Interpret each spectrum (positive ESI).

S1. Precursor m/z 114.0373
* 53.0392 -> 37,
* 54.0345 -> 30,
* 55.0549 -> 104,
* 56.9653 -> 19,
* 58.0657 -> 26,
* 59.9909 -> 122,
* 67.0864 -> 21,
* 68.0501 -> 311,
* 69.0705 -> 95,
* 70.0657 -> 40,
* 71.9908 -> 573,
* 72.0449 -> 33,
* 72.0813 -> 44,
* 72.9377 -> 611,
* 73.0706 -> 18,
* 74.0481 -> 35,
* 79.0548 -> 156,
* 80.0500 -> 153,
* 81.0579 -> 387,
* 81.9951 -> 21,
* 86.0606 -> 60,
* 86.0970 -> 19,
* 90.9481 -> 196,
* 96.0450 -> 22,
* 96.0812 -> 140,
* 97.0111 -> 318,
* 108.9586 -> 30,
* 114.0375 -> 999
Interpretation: C5H8NS+; most likely C5H7NS as [M+H]+. No structure assigned. Estimated probability 0.79. Retention 4.4 min.
Structure candidates for C5H7NS [M+H]+, most likely first: 3-Butenyl isothiocyanate, C=CCCN=C=S, p=0.33 | 1-isothiocyanato-2-methylprop-1-ene, CC(C)=CN=C=S, p=0.12 | not listed, p=0.55
Annotated peaks: 53.0392 = C4H5+ (CH3NS lost) | 54.0345 = C3H4N+ (C2H4S lost) | 55.0549 = C4H7+ (CHNS lost) | 59.9909 = CH2NS+ (C4H6 lost) | 68.0501 = C4H6N+ (CH2S lost) | 70.0657 = C4H8N+ (CS lost) | 71.9908 = C2H2NS+ (C3H6 lost) | 80.0500 = C5H6N+ (H2S lost) | 97.0111 = C5H5S+ (NH3 lost) | 114.0375 = C5H8NS+ (precursor)

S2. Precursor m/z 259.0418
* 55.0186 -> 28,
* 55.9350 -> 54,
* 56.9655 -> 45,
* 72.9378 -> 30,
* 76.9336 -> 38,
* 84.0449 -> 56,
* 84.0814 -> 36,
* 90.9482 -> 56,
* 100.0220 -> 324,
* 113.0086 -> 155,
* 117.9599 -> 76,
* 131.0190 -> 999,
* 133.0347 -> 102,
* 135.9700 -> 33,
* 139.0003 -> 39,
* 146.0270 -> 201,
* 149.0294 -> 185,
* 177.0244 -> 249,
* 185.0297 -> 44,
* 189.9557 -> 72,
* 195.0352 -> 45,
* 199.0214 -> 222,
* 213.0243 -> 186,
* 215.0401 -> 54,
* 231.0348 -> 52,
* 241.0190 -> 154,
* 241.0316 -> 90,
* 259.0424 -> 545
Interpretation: C8H12NaO8+; most likely C8H12O8 as [M+Na]+. No structure assigned. Retention 4.5 min.

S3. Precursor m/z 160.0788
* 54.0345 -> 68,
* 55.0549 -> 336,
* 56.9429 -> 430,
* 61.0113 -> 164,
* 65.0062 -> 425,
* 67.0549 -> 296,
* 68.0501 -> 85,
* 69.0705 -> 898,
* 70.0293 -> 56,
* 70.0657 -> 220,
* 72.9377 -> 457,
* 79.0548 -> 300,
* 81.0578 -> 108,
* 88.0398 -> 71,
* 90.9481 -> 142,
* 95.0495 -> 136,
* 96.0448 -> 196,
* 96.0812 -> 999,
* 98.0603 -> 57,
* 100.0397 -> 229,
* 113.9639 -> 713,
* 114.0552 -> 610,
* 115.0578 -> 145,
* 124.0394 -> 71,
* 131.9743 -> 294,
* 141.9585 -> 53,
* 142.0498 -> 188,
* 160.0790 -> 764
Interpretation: Tentatively 6-methylsulfinylhexanenitrile, C[S+]([O-])CCCCCC#N (C7H13NOS, [M+H]+). Estimated probability 0.65. Retention 4.6 min.
Structure candidates for C7H13NOS [M+H]+, most likely first: 6-methylsulfinylhexanenitrile, C[S+]([O-])CCCCCC#N, p=0.65 | not listed, p=0.35
Annotated peaks: 54.0345 = C3H4N+ (C4H10OS lost) | 55.0549 = C4H7+ (C3H7NOS lost) | 61.0113 = C2H5S+ (C5H9NO lost) | 65.0062 = CH5OS+ (C6H9N lost) | 67.0549 = C5H7+ (C2H7NOS lost) | 68.0501 = C4H6N+ (C3H8OS lost) | 69.0705 = C5H9+ (C2H5NOS lost) | 70.0293 = C3H4NO+ (C4H10S lost) | 70.0657 = C4H8N+ (C3H6OS lost) | 79.0548 = C6H7+ (CH7NOS lost) | 95.0495 = C6H7O+ (CH7NS lost) | 96.0448 = C5H6NO+ (C2H8S lost) | 96.0812 = C6H10N+ (CH4OS lost) | 98.0603 = C5H8NO+ (C2H6S lost) | 160.0790 = C7H14NOS+ (precursor)

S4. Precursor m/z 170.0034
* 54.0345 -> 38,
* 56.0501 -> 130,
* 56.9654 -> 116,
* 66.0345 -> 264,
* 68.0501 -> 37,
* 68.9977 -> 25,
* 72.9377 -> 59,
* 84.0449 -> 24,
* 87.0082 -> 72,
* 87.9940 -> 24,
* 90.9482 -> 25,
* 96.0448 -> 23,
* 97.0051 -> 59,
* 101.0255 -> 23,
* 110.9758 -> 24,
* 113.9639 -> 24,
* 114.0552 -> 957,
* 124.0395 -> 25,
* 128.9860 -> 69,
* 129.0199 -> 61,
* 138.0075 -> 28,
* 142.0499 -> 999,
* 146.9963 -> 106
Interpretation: Tentative composition C5H9KNOS+. This ion alone may not settle the call. Much of the strong signal is not assigned to this ion. Retention 4.5 min.

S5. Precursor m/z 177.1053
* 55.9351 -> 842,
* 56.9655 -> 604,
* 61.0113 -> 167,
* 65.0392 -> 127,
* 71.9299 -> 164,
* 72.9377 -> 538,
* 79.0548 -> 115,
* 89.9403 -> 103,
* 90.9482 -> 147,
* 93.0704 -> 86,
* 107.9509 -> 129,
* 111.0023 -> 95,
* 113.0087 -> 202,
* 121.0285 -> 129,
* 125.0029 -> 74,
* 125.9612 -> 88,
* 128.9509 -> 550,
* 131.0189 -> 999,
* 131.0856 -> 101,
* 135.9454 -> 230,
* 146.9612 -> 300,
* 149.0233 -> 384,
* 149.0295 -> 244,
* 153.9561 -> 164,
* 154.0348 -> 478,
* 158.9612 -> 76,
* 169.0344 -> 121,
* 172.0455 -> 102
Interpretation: Tentative composition C7H17N2OS+. This ion alone may not settle the call. Much of the strong signal is not assigned to this ion. Retention 4.5 min.

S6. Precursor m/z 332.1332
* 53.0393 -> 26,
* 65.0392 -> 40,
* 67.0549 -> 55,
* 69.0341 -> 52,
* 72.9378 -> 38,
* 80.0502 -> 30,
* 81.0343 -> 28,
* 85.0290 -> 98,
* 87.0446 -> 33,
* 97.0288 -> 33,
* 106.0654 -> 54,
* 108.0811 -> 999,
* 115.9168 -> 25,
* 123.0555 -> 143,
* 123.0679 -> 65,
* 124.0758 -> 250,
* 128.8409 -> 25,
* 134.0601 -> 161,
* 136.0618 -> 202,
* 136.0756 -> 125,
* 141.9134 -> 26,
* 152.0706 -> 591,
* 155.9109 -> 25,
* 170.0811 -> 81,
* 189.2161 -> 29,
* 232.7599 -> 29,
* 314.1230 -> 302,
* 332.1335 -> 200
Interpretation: Tentatively Pyridoxine + O-Hex, Cc1ncc(COC2OC(CO)C(O)C(O)C2O)c(CO)c1O or a related isomer (C14H21NO8, [M+H]+). Estimated probability 0.66. Retention 4.5 min.
Structure candidates for C14H21NO8 [M+H]+, most likely first: Pyridoxine + O-Hex, Cc1ncc(COC2OC(CO)C(O)C(O)C2O)c(CO)c1O, p=0.17 | Cc1ncc(COCC2OC(O)C(O)C(O)C2O)c(CO)c1O, p=0.06 | Cc1ncc(COC2(CO)OC(CO)C(O)C2O)c(CO)c1O, p=0.04 | not listed, p=0.73
Annotated peaks: 67.0549 = C5H7+ | 69.0341 = C4H5O+ | 85.0290 = C4H5O2+ | 106.0654 = C7H8N+ | 108.0811 = C7H10N+ | 124.0758 = C7H10NO+ | 134.0601 = C8H8NO+ (C6H14O7 lost) | 136.0618 = C4H10NO4+ (C10H12O4 lost) | 136.0756 = C8H10NO+ (C6H12O7 lost) | 152.0706 = C8H10NO2+ (C6H12O6 lost) | 170.0811 = C8H12NO3+ (C6H10O5 lost) | 332.1335 = C14H22NO8+ (precursor)

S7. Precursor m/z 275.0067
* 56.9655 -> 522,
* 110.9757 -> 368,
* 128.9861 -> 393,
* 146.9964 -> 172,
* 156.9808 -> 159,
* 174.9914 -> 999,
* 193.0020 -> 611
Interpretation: Likely metal adduct ion. Estimated probability 0.84. Retention 4.5 min.

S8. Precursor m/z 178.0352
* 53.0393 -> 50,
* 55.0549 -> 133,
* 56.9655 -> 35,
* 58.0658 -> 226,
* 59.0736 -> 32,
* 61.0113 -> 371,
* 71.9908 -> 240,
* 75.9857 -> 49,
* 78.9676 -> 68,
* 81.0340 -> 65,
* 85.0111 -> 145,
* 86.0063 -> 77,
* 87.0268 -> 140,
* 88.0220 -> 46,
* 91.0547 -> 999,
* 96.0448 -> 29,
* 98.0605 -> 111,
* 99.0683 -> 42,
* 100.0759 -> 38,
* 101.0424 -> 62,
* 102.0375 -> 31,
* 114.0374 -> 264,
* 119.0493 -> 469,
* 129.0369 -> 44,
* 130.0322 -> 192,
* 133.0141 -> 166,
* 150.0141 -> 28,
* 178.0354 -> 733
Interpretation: Ion formula C6H12NOS2+; adduct and structure open. A better scan would help confirm this. Estimated probability 0.98. Retention 4.5 min.
Structure candidates for C6H11NOS2 [M+H]+, most likely first: sulforaphane, C[S+]([O-])CCCCN=C=S, p=0.18 | not listed, p=0.82
Annotated peaks: 53.0393 = C4H5+ (C2H7NOS2 lost) | 55.0549 = C4H7+ (C2H5NOS2 lost) | 58.0658 = C3H8N+ (C3H4OS2 lost) | 61.0113 = C2H5S+ (C4H7NOS lost) | 71.9908 = C2H2NS+ (C4H10OS lost) | 75.9857 = CH2NOS+ (C5H10S lost) | 78.9676 = CH3S2+ (C5H9NO lost) | 81.0340 = C5H5O+ (CH7NS2 lost) | 85.0111 = C4H5S+ (C2H7NOS lost) | 86.0063 = C3H4NS+ (C3H8OS lost) | 87.0268 = C4H7S+ (C2H5NOS lost) | 88.0220 = C3H6NS+ (C3H6OS lost) | 98.0605 = C5H8NO+ (CH4S2 lost) | 101.0424 = C5H9S+ (CH3NOS lost) | 114.0374 = C5H8NS+ (CH4OS lost) | 129.0369 = C6H9OS+ (H3NS lost) | 130.0322 = C5H8NOS+ (CH4S lost) | 133.0141 = C5H9S2+ (CH3NO lost) | 178.0354 = C6H12NOS2+ (precursor)

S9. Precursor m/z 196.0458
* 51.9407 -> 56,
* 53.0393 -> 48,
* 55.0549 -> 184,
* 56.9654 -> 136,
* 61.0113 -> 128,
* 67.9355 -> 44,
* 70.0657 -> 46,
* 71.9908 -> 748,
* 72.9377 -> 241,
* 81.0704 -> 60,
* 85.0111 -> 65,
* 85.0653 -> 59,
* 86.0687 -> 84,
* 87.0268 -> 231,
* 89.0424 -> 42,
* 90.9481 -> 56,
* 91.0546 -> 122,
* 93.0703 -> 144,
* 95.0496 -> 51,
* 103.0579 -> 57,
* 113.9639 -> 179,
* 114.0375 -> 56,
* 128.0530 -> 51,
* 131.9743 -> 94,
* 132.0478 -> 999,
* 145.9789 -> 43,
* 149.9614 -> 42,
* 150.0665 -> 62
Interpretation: C6H14NO2S2+; most likely C6H13NO2S2 as [M+H]+. No structure assigned. Estimated probability 0.77. Retention 4.5 min.
Annotated peaks: 53.0393 = C4H5+ (C2H9NO2S2 lost) | 55.0549 = C4H7+ (C2H7NO2S2 lost) | 61.0113 = C2H5S+ (C4H9NO2S lost) | 70.0657 = C4H8N+ (C2H6O2S2 lost) | 71.9908 = C2H2NS+ (C4H12O2S lost) | 81.0704 = C6H9+ (H5NO2S2 lost) | 85.0111 = C4H5S+ (C2H9NO2S lost) | 85.0653 = C5H9O+ (CH5NOS2 lost) | 87.0268 = C4H7S+ (C2H7NO2S lost) | 89.0424 = C4H9S+ (C2H5NO2S lost) | 95.0496 = C6H7O+ (H7NOS2 lost) | 103.0579 = C5H11S+ (CH3NO2S lost) | 114.0375 = C5H8NS+ (CH6O2S lost) | 128.0530 = C6H10NS+ (H4O2S lost) | 132.0478 = C5H10NOS+ (CH4OS lost)

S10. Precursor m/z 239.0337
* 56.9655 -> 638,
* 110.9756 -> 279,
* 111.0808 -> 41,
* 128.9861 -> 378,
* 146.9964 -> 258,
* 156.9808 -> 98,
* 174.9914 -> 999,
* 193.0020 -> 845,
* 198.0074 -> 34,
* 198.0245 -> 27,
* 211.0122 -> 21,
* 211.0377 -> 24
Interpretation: Likely calcium adduct ion: CaC8H11N2O4+. Estimated probability 0.84. Retention 4.6 min.

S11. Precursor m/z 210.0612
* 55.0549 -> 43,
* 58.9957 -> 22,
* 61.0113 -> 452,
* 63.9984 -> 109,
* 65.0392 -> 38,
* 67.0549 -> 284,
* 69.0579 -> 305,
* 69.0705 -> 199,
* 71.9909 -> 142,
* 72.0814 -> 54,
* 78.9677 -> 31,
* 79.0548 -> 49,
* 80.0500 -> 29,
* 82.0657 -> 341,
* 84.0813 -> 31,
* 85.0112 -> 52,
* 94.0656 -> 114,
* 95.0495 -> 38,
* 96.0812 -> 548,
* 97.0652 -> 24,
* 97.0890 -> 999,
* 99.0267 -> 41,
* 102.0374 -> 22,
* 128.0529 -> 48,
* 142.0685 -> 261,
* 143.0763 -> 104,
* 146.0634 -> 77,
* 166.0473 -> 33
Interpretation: Ranked ion formulas (unconfirmed): C7H16NO2S2+ 0.81. Top candidate: [M+H]+ of C7H15NO2S2. Assuming C7H16NO2S2+: fragment formulas: 146.0634 C6H12NOS+, 142.0685 C7H12NS+, 128.0529 C6H10NS+, 99.0267 C5H7S+, 96.0812 C6H10N+, 94.0656 C6H8N+, 85.0112 C4H5S+, 82.0657 C5H8N+, 79.0548 C6H7+, 72.0814 C4H10N+, 71.9909 C2H2NS+, 69.0705 C5H9+, 67.0549 C5H7+, 61.0113 C2H5S+, 55.0549 C4H7+. Retention 4.5 min.

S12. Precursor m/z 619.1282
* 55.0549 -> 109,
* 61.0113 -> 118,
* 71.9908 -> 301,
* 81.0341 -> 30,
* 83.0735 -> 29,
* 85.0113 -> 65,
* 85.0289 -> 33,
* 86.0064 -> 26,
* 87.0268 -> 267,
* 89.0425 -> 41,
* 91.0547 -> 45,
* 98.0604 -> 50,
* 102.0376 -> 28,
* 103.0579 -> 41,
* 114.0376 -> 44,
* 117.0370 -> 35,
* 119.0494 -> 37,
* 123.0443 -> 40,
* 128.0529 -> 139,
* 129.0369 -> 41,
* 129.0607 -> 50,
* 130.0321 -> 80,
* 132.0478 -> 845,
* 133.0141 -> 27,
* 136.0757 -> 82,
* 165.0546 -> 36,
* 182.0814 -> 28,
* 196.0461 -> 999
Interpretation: Small ions: 98.0604 C5H8NO+, 55.0549 C4H7+. Retention 4.4 min.

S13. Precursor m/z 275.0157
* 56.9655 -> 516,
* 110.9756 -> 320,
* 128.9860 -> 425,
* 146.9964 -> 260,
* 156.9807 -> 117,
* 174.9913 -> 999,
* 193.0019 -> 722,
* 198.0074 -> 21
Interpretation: Likely calcium adduct ion: CaC4H13NO10+. Estimated probability 0.76. Retention 4.5 min.

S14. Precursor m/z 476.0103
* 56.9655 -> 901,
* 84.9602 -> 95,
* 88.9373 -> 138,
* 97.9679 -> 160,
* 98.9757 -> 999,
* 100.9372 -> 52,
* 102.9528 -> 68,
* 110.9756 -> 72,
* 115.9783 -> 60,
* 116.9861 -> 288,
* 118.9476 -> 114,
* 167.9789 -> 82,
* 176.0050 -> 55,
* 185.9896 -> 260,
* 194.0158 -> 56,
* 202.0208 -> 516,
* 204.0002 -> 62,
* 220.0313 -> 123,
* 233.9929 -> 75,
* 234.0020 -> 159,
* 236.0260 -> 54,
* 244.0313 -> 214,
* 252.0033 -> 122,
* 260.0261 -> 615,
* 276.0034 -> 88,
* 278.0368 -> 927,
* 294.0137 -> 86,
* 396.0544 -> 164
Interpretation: Tentatively Glucoraphanin, C[S+]([O-])CCCCC(=NOS(=O)(=O)O)SC1OC(CO)C(O)C(O)C1O or a related isomer (C12H23NO10S3, [M+K]+). Estimated probability 0.55. Retention 4.5 min.
Structure candidates for C12H23NO10S3 [M+K]+, most likely first: Glucoraphanin, C[S+]([O-])CCCCC(=NOS(=O)(=O)O)SC1OC(CO)C(O)C(O)C1O, p=0.14 | not listed, p=0.86
Annotated peaks: 98.9757 = H3O4S+ | 110.9756 = CH3O4S+ | 176.0050 = CH6NO9+ | 220.0313 = C3H10NO10+ | 233.9929 = C3H8NO9S+ | 252.0033 = C3H10NO10S+ | 260.0261 = C6H14NO6S2+ | 278.0368 = C6H16NO7S2+ (C6H7KO3S lost) | 294.0137 = C6H16NO6S3+ (C6H7KO4 lost) | 396.0544 = C12H23KNO7S2+ (SO3 lost)

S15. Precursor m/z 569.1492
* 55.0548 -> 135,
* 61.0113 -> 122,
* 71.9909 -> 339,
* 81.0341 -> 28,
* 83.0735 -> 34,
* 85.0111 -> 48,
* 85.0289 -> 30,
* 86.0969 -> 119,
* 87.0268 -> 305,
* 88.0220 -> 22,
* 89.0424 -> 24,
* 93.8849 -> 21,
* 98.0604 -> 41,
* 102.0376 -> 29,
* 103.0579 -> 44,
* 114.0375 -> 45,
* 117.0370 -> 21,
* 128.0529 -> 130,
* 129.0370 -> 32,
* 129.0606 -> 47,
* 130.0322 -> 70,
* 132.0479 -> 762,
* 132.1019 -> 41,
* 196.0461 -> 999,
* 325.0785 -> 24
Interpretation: Small ions: 86.0969 C5H12N+, 55.0548 C4H7+. Retention 4.5 min.

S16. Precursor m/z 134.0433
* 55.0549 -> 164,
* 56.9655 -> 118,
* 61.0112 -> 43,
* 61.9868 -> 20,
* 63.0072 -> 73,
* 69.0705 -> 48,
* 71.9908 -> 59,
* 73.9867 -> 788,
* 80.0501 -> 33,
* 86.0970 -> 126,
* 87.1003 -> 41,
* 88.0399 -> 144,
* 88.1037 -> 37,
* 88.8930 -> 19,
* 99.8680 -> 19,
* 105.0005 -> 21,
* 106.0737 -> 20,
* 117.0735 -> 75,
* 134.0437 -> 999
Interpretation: Not annotated. Retention 4.5 min.

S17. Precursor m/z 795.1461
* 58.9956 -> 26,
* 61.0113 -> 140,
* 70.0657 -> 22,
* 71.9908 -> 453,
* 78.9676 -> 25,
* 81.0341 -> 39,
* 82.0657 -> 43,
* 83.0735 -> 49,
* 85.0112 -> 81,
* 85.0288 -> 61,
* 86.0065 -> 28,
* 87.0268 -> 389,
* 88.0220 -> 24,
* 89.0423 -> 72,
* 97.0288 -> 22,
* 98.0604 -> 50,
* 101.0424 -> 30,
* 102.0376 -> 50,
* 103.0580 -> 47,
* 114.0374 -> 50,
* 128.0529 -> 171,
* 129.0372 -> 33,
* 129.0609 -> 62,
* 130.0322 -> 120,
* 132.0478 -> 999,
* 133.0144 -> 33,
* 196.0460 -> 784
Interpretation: Small ions: 98.0604 C5H8NO+, 85.0288 C4H5O2+. Retention 4.4 min.

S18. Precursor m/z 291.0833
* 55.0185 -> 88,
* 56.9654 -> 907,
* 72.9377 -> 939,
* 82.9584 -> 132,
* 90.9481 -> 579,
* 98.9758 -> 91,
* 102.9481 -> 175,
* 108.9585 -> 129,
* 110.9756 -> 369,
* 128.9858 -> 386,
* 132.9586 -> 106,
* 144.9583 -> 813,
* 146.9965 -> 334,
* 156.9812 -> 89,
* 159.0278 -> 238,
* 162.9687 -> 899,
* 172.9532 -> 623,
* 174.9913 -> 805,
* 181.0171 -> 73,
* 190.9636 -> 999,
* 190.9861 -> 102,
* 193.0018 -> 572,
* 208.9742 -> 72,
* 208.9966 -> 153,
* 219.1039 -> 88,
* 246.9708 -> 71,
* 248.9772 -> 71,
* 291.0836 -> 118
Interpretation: Likely calcium adduct ion: CaC7H20N2O6Na+. Estimated probability 0.57. Retention 4.5 min.

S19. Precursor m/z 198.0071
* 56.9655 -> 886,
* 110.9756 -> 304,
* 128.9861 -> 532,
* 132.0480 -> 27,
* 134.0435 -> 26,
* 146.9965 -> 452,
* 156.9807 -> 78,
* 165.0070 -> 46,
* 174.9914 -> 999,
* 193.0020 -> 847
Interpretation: Likely calcium adduct ion: CaC6H8NO4+. Estimated probability 0.94. Retention 4.5 min.

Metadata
Sample origin: Arabidopsis thaliana
Instrument: Q Exactive
Run details: method: C18 reverse phase, positive ESI, Q Exactive; genotype: sulfotransferase 2a mutant; extract: methanol-water (1:1); time: 3 h after wounding; material: leaves; treatment: wounding; setting: far-red enriched light
Study: Athaliana WT mutant 0-6h positive mode
